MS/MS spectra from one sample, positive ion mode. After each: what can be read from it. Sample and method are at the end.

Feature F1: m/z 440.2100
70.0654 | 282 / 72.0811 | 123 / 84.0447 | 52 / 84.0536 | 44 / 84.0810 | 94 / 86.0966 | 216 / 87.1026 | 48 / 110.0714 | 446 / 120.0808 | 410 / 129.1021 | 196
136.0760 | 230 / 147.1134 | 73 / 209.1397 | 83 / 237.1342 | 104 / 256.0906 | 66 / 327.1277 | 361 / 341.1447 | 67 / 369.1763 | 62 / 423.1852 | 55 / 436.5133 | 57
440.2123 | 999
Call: Neutral losses: NH3 to 423.1852. By mass alone: 147.1134 C6H15N2O2+, 136.0760 C8H10NO+, 120.0808 C8H10N+, 110.0714 C5H8N3+, 86.0966 C5H12N+, 84.0810 C5H10N+, 84.0447 C4H6NO+, 72.0811 C4H10N+, 70.0654 C4H8N+. Possible markers: 136.0760 (tyrosine immonium), 120.0808 (phenylalanine immonium), 110.0714 (histidine immonium). tR 46 s.

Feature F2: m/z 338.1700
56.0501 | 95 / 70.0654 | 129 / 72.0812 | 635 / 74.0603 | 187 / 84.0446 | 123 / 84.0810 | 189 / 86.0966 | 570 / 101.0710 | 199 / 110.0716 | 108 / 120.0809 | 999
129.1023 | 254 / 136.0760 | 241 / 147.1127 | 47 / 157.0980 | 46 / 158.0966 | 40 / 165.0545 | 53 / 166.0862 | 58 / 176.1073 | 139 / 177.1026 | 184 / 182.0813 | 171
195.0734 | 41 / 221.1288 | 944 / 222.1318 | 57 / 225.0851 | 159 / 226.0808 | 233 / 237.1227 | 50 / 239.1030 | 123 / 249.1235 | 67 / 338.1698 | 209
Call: Tentatively Ala-Thr-Phe, CC(N)C(=O)NC(C(=O)NC(Cc1ccccc1)C(=O)O)C(C)O or a related isomer (C16H23N3O5, [M+H]+). Confidence 0.50. tR 46 s.
Peaks: m/z 56.0501 C3H6N+; m/z 70.0654 C4H8N+; m/z 72.0812 C4H10N+; m/z 74.0603 C3H8NO+; m/z 84.0446 C4H6NO+; m/z 84.0810 C5H10N+; m/z 86.0966 C5H12N+; m/z 101.0710 C4H9N2O+; m/z 110.0716 C5H8N3+; m/z 120.0809 C8H10N+; m/z 136.0760 C8H10NO+; m/z 147.1127 C6H15N2O2+; m/z 157.0980 C7H13N2O2+; m/z 158.0966 C11H12N+; m/z 165.0545 C9H9O3+; m/z 166.0862 C9H12NO2+; m/z 176.1073 C11H14NO+; m/z 177.1026 C10H13N2O+; m/z 182.0813 C9H12NO3+; m/z 221.1288 C12H17N2O2+; m/z 239.1030 C11H15N2O4+; m/z 249.1235 C13H17N2O3+; m/z 338.1698 precursor

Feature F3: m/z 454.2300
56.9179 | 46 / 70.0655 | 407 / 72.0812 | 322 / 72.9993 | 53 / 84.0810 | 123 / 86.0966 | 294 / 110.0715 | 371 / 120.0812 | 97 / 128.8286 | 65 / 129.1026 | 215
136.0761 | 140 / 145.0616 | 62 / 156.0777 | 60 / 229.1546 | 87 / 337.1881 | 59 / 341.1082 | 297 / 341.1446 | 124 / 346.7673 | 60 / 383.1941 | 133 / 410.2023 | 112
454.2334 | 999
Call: By mass alone: 136.0761 C8H10NO+, 120.0812 C8H10N+, 110.0715 C5H8N3+, 86.0966 C5H12N+, 84.0810 C5H10N+, 72.0812 C4H10N+, 70.0655 C4H8N+. Possible markers: 136.0761 (tyrosine immonium), 120.0812 (phenylalanine immonium), 110.0715 (histidine immonium). tR 47 s.

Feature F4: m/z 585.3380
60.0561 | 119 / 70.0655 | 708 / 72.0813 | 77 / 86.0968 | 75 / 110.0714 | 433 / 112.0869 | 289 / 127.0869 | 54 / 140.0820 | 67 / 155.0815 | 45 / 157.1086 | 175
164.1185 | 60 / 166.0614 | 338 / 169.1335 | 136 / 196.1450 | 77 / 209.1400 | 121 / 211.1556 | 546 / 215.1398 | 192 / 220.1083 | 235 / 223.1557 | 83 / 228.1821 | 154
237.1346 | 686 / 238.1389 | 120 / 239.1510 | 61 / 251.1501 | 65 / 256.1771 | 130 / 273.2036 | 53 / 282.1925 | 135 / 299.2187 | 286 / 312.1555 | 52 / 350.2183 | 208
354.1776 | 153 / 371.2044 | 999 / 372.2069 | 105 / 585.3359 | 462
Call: Likely formula C25H44N8O8 ([M+H]+, ion C25H45N8O8+). Class: Polypeptides. Confidence 0.78. tR 48 s.
Peaks: m/z 70.0655 C4H8N+; m/z 72.0813 C4H10N+; m/z 86.0968 C5H12N+; m/z 110.0714 C5H8N3+; m/z 112.0869 C5H10N3+; m/z 127.0869 C6H11N2O+; m/z 140.0820 C6H10N3O+; m/z 155.0815 C7H11N2O2+; m/z 157.1086 C6H13N4O+; m/z 164.1185 C9H14N3+; m/z 166.0614 C7H8N3O2+; m/z 169.1335 C9H17N2O+; m/z 196.1450 C10H18N3O+; m/z 209.1400 C10H17N4O+; m/z 211.1556 C10H19N4O+; m/z 215.1398 C10H19N2O3+; m/z 220.1083 C11H14N3O2+; m/z 223.1557 C11H19N4O+; m/z 228.1821 C10H22N5O+; m/z 239.1510 C11H19N4O2+; m/z 256.1771 C11H22N5O2+; m/z 273.2036 C11H25N6O2+; m/z 299.2187 C13H27N6O2+; m/z 312.1555 C14H22N3O5+; m/z 354.1776 C15H24N5O5+; m/z 371.2044 C15H27N6O5+; m/z 585.3359 precursor

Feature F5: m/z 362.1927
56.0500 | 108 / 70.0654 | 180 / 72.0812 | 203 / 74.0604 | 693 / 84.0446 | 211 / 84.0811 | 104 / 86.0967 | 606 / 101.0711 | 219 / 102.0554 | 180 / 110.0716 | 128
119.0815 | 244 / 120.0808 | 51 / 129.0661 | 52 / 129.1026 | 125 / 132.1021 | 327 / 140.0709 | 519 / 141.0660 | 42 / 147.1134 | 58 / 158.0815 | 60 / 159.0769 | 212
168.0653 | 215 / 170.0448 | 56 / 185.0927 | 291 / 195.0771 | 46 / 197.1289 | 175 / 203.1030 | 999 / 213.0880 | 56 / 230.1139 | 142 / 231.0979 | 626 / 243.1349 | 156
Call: Tentatively Thr-Glu-Ile, CCC(C)C(NC(=O)C(CCC(=O)O)NC(=O)C(N)C(C)O)C(=O)O or a related isomer (C15H27N3O7, [M+H]+). Confidence 0.51. tR 48 s.
Candidates for C15H27N3O7 [M+H]+, with the chance of each: Thr-Glu-Leu, CC(C)CC(NC(=O)C(CCC(=O)O)NC(=O)C(N)C(C)O)C(=O)O (0.25); Thr-Glu-Ile, CCC(C)C(NC(=O)C(CCC(=O)O)NC(=O)C(N)C(C)O)C(=O)O (0.09); something else (0.66)
Peaks: m/z 56.0500 C3H6N+; m/z 70.0654 C4H8N+; m/z 72.0812 C4H10N+; m/z 74.0604 C3H8NO+; m/z 84.0446 C4H6NO+; m/z 84.0811 C5H10N+; m/z 86.0967 C5H12N+; m/z 101.0711 C4H9N2O+; m/z 102.0554 C4H8NO2+; m/z 110.0716 C5H8N3+; m/z 119.0815 C4H11N2O2+; m/z 120.0808 C8H10N+; m/z 129.0661 C5H9N2O2+; m/z 132.1021 C6H14NO2+; m/z 140.0709 C7H10NO2+; m/z 141.0660 C6H9N2O2+; m/z 147.1134 C6H15N2O2+; m/z 158.0815 C7H12NO3+; m/z 159.0769 C6H11N2O3+; m/z 168.0653 C8H10NO3+; m/z 170.0448 C7H8NO4+; m/z 185.0927 C8H13N2O3+; m/z 195.0771 C9H11N2O3+; m/z 197.1289 C10H17N2O2+; m/z 203.1030 C8H15N2O4+; m/z 213.0880 C9H13N2O4+; m/z 230.1139 C9H16N3O4+; m/z 231.0979 C9H15N2O5+; m/z 243.1349 C11H19N2O4+

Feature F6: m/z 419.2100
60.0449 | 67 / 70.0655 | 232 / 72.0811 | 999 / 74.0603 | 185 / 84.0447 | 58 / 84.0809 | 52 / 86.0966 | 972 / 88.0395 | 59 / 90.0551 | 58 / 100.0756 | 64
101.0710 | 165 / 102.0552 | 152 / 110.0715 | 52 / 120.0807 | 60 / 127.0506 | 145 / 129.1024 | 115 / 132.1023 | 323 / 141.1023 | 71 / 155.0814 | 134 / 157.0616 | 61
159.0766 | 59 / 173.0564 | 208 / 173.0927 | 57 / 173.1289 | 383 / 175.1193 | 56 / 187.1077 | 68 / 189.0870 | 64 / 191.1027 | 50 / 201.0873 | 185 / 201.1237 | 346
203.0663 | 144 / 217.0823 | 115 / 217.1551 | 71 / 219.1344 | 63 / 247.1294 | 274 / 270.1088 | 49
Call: By mass alone: 173.1289 C8H17N2O2+, 173.0927 C7H13N2O3+, 173.0564 C6H9N2O4+, 159.0766 C6H11N2O3+, 157.0616 C6H9N2O3+, 141.1023 C7H13N2O+, 132.1023 C6H14NO2+, 127.0506 C5H7N2O2+, 120.0807 C8H10N+, 110.0715 C5H8N3+, 102.0552 C4H8NO2+, 101.0710 C4H9N2O+, 100.0756 C5H10NO+, 90.0551 C3H8NO2+, 88.0395 C3H6NO2+, 86.0966 C5H12N+, 84.0809 C5H10N+, 84.0447 C4H6NO+, 74.0603 C3H8NO+, 72.0811 C4H10N+, 70.0655 C4H8N+, 60.0449 C2H6NO+. Possible markers: 86.0966 (leucine or isoleucine immonium), 70.0655 (proline immonium). tR 48 s.

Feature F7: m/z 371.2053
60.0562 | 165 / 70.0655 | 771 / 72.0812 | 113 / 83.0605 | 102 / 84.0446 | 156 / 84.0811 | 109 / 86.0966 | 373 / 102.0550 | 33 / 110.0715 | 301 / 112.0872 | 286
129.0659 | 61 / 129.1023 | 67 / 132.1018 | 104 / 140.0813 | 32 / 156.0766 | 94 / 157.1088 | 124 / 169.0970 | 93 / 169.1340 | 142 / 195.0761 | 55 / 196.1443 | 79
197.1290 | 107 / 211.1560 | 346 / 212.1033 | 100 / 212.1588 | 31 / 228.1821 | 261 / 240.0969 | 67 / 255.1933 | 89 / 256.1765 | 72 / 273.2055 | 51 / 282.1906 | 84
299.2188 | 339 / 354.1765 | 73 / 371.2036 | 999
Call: Tentative composition C15H27N6O5+. Confidence 0.74. tR 49 s.
Peaks: m/z 70.0655 C4H8N+; m/z 72.0812 C4H10N+; m/z 83.0605 C4H7N2+; m/z 84.0446 C4H6NO+; m/z 84.0811 C5H10N+; m/z 86.0966 C5H12N+; m/z 102.0550 C4H8NO2+; m/z 110.0715 C5H8N3+; m/z 112.0872 C5H10N3+; m/z 129.0659 C5H9N2O2+; m/z 132.1018 C6H14NO2+; m/z 140.0813 C6H10N3O+; m/z 156.0766 C6H10N3O2+; m/z 157.1088 C6H13N4O+; m/z 169.0970 C8H13N2O2+; m/z 169.1340 C9H17N2O+; m/z 195.0761 C9H11N2O3+; m/z 196.1443 C10H18N3O+; m/z 197.1290 C10H17N2O2+; m/z 211.1560 C10H19N4O+; m/z 212.1033 C9H14N3O3+; m/z 228.1821 C10H22N5O+; m/z 255.1933 C11H23N6O+; m/z 256.1765 C11H22N5O2+; m/z 299.2188 C13H27N6O2+; m/z 354.1765 C15H24N5O5+; m/z 371.2036 precursor

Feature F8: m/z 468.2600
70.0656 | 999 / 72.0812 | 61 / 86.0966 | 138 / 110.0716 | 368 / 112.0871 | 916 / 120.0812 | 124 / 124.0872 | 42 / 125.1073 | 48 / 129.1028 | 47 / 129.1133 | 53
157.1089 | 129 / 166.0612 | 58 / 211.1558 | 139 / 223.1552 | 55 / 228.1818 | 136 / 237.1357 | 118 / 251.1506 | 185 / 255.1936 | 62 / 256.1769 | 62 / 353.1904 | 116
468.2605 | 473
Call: By mass alone: 157.1089 C6H13N4O+, 120.0812 C8H10N+, 112.0871 C5H10N3+, 110.0716 C5H8N3+, 86.0966 C5H12N+, 72.0812 C4H10N+, 70.0656 C4H8N+. Possible markers: 110.0716 (histidine immonium), 70.0656 (proline immonium). tR 49 s.

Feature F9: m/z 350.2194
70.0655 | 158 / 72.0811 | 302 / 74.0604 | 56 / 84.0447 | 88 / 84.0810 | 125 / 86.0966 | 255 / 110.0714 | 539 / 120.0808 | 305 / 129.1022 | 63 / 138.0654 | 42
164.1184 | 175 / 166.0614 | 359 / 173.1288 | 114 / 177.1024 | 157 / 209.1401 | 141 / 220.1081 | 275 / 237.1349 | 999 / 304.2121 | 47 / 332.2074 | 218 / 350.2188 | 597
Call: Tentative composition C17H28N5O3+. Confidence 0.74. tR 49 s.
Peaks: m/z 70.0655 C4H8N+; m/z 72.0811 C4H10N+; m/z 74.0604 C3H8NO+; m/z 84.0447 C4H6NO+; m/z 84.0810 C5H10N+; m/z 86.0966 C5H12N+; m/z 110.0714 C5H8N3+; m/z 120.0808 C8H10N+; m/z 164.1184 C9H14N3+; m/z 166.0614 C7H8N3O2+; m/z 173.1288 C8H17N2O2+; m/z 177.1024 C10H13N2O+; m/z 209.1401 C10H17N4O+; m/z 220.1081 C11H14N3O2+; m/z 237.1349 C11H17N4O2+; m/z 332.2074 C17H26N5O2+; m/z 350.2188 precursor

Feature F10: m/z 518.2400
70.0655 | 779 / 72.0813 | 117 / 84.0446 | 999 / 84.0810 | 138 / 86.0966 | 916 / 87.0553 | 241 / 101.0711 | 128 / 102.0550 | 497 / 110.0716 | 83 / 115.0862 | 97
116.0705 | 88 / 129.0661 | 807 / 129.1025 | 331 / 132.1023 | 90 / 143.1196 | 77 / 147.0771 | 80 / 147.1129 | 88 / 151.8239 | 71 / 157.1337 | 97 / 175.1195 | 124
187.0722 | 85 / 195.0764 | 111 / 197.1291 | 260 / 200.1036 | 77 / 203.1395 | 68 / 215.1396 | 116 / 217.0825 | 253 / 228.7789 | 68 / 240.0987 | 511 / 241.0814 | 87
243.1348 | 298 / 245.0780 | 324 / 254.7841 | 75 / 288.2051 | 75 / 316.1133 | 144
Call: By mass alone: 157.1337 C8H17N2O+, 147.1129 C6H15N2O2+, 147.0771 C5H11N2O3+, 132.1023 C6H14NO2+, 129.0661 C5H9N2O2+, 116.0705 C5H10NO2+, 115.0862 C5H11N2O+, 110.0716 C5H8N3+, 102.0550 C4H8NO2+, 101.0711 C4H9N2O+, 87.0553 C3H7N2O+, 86.0966 C5H12N+, 84.0810 C5H10N+, 84.0446 C4H6NO+, 72.0813 C4H10N+, 70.0655 C4H8N+. Possible markers: 86.0966 (leucine or isoleucine immonium), 84.0446 (glutamate or glutamine fragment), 70.0655 (proline immonium). tR 50 s.

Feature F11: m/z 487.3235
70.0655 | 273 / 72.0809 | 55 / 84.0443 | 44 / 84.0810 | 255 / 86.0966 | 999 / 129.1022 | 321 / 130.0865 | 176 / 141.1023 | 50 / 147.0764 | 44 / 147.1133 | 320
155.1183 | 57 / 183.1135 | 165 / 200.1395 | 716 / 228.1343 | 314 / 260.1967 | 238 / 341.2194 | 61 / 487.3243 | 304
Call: By mass alone: 155.1183 C8H15N2O+, 147.1133 C6H15N2O2+, 141.1023 C7H13N2O+, 130.0865 C6H12NO2+, 86.0966 C5H12N+, 84.0810 C5H10N+, 72.0809 C4H10N+, 70.0655 C4H8N+. Possible markers: 86.0966 (leucine or isoleucine immonium), 84.0810 (lysine or pipecolate immonium), 70.0655 (proline immonium). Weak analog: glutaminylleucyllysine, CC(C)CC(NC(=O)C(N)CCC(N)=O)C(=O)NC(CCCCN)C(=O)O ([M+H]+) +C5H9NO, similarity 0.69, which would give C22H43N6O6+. tR 50 s.

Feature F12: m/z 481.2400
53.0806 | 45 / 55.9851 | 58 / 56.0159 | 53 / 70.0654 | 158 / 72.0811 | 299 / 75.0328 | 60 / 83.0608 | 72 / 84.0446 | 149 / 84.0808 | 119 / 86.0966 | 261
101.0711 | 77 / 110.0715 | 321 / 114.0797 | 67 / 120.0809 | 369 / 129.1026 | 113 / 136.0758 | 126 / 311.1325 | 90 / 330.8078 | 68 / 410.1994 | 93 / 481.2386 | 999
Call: By mass alone: 136.0758 C8H10NO+, 120.0809 C8H10N+, 110.0715 C5H8N3+, 101.0711 C4H9N2O+, 86.0966 C5H12N+, 84.0808 C5H10N+, 84.0446 C4H6NO+, 83.0608 C4H7N2+, 72.0811 C4H10N+, 70.0654 C4H8N+. Possible markers: 136.0758 (tyrosine immonium), 120.0809 (phenylalanine immonium), 110.0715 (histidine immonium). tR 50 s.

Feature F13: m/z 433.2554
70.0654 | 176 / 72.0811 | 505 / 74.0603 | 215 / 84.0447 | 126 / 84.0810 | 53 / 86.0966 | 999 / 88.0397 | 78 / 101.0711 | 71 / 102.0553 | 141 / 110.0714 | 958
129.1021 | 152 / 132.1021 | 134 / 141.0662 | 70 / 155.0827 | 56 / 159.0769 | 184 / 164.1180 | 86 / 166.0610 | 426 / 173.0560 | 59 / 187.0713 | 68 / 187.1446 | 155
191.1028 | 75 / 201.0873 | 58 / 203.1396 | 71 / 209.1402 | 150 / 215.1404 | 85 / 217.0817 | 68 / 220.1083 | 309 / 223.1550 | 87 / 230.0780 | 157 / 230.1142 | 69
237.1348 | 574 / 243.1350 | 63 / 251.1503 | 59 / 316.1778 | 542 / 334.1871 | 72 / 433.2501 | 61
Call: Tentative composition C21H33N6O4+. Another ion of the same compound would help confirm this. Confidence 0.51. tR 51 s.
Peaks: m/z 70.0654 C4H8N+; m/z 72.0811 C4H10N+; m/z 74.0603 C3H8NO+; m/z 84.0447 C4H6NO+; m/z 84.0810 C5H10N+; m/z 86.0966 C5H12N+; m/z 88.0397 C3H6NO2+; m/z 101.0711 C4H9N2O+; m/z 102.0553 C4H8NO2+; m/z 110.0714 C5H8N3+; m/z 132.1021 C6H14NO2+; m/z 141.0662 C6H9N2O2+; m/z 155.0827 C7H11N2O2+; m/z 159.0769 C6H11N2O3+; m/z 164.1180 C9H14N3+; m/z 166.0610 C7H8N3O2+; m/z 173.0560 C6H9N2O4+; m/z 187.0713 C7H11N2O4+; m/z 187.1446 C9H19N2O2+; m/z 191.1028 C7H15N2O4+; m/z 201.0873 C8H13N2O4+; m/z 203.1396 C9H19N2O3+; m/z 209.1402 C10H17N4O+; m/z 220.1083 C11H14N3O2+; m/z 223.1550 C11H19N4O+; m/z 230.1142 C9H16N3O4+; m/z 237.1348 C11H17N4O2+; m/z 251.1503 C12H19N4O2+; m/z 316.1778 C16H22N5O2+; m/z 334.1871 C16H24N5O3+

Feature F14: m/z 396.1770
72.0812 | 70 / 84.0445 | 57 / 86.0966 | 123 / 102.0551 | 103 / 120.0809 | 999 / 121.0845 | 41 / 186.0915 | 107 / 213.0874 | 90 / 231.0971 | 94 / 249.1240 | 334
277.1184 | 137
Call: Tentatively Phe-Glu-Thr, CC(O)C(NC(=O)C(CCC(=O)O)NC(=O)C(N)Cc1ccccc1)C(=O)O or a related isomer (C18H25N3O7, [M+H]+). Confidence 0.52. tR 51 s.
Candidates for C18H25N3O7 [M+H]+, with the chance of each: Phe-Glu-Thr, CC(O)C(NC(=O)C(CCC(=O)O)NC(=O)C(N)Cc1ccccc1)C(=O)O (0.40); Glu-Phe-Thr, CC(O)C(NC(=O)C(Cc1ccccc1)NC(=O)C(N)CCC(=O)O)C(=O)O (0.20); something else (0.40)
Peaks: m/z 72.0812 C4H10N+; m/z 84.0445 C4H6NO+; m/z 86.0966 C5H12N+; m/z 102.0551 C4H8NO2+; m/z 120.0809 C8H10N+; m/z 186.0915 C12H12NO+; m/z 213.0874 C9H13N2O4+; m/z 231.0971 C9H15N2O5+; m/z 249.1240 C13H17N2O3+; m/z 277.1184 C14H17N2O4+

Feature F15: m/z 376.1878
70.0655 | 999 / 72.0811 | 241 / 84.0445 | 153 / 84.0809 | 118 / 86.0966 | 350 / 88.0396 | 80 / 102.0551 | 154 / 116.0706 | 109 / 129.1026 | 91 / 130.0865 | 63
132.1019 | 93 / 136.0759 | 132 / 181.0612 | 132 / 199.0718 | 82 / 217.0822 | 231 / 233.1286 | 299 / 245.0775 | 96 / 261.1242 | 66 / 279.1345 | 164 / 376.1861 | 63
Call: Tentatively Pro-Pro-Tyr, O=C(O)C(Cc1ccc(O)cc1)NC(=O)C1CCCN1C(=O)C1CCCN1 or a related isomer (C19H25N3O5, [M+H]+). A better scan would help confirm this. Confidence 0.52. tR 52 s.
Candidates for C19H25N3O5 [M+H]+, with the chance of each: Pro-Pro-Tyr, O=C(O)C(Cc1ccc(O)cc1)NC(=O)C1CCCN1C(=O)C1CCCN1 (0.52); something else (0.48)
Peaks: m/z 70.0655 C4H8N+; m/z 72.0811 C4H10N+; m/z 84.0445 C4H6NO+; m/z 84.0809 C5H10N+; m/z 86.0966 C5H12N+; m/z 88.0396 C3H6NO2+; m/z 102.0551 C4H8NO2+; m/z 116.0706 C5H10NO2+; m/z 130.0865 C6H12NO2+; m/z 132.1019 C6H14NO2+; m/z 136.0759 C8H10NO+; m/z 181.0612 C8H9N2O3+; m/z 199.0718 C8H11N2O4+; m/z 217.0822 C8H13N2O5+; m/z 233.1286 C13H17N2O2+; m/z 261.1242 C14H17N2O3+; m/z 279.1345 C14H19N2O4+; m/z 376.1861 precursor

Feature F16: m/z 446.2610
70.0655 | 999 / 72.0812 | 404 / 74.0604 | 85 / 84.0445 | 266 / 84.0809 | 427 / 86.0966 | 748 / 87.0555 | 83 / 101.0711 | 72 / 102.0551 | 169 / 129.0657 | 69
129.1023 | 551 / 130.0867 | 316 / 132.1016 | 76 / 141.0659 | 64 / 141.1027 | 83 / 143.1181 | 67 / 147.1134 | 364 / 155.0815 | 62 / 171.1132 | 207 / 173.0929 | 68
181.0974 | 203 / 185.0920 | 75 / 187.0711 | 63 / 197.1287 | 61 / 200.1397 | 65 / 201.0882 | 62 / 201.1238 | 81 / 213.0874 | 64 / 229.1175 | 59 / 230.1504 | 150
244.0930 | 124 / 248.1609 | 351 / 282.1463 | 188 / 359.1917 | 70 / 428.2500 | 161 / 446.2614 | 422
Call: Likely formula C19H35N5O7 ([M+H]+, ion C19H36N5O7+). A better scan would help confirm this. Confidence 0.92. tR 52 s.
Candidates for C19H35N5O7 [M+H]+, with the chance of each: CC(C)CC(NC(=O)C(CO)NC(=O)C(CCC(N)=O)NC(=O)C(N)C(C)C)C(=O)O (in silico) (0.09); CCC(C)C(NC(=O)C(CO)NC(=O)C(CCC(N)=O)NC(=O)C(N)C(C)C)C(=O)O (in silico) (0.05); something else (0.86)
Peaks: m/z 70.0655 C4H8N+; m/z 72.0812 C4H10N+; m/z 74.0604 C3H8NO+; m/z 84.0445 C4H6NO+; m/z 84.0809 C5H10N+; m/z 86.0966 C5H12N+; m/z 87.0555 C3H7N2O+; m/z 101.0711 C4H9N2O+; m/z 102.0551 C4H8NO2+; m/z 129.0657 C5H9N2O2+; m/z 130.0867 C6H12NO2+; m/z 132.1016 C6H14NO2+; m/z 141.0659 C6H9N2O2+; m/z 141.1027 C7H13N2O+; m/z 143.1181 C7H15N2O+; m/z 147.1134 C6H15N2O2+; m/z 155.0815 C7H11N2O2+; m/z 171.1132 C8H15N2O2+; m/z 173.0929 C7H13N2O3+; m/z 181.0974 C9H13N2O2+; m/z 185.0920 C8H13N2O3+; m/z 187.0711 C7H11N2O4+; m/z 197.1287 C10H17N2O2+; m/z 200.1397 C9H18N3O2+; m/z 201.0882 C8H13N2O4+; m/z 201.1238 C9H17N2O3+; m/z 213.0874 C9H13N2O4+; m/z 230.1504 C10H20N3O3+; m/z 244.0930 C9H14N3O5+; m/z 248.1609 C10H22N3O4+; m/z 282.1463 C13H20N3O4+; m/z 359.1917 C15H27N4O6+; m/z 428.2500 C19H34N5O6+; m/z 446.2614 precursor

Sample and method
Species: Mus musculus
Mass spectrometer: Q Exactive
Preparation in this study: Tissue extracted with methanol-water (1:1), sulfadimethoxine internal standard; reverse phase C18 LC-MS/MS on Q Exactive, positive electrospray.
Sample: material: ileum; extract: methanol-water (1:1); method: reverse phase C18, positive ESI, Q Exactive
Data set: ABX 3D Mouse Plates 1-16
Accession: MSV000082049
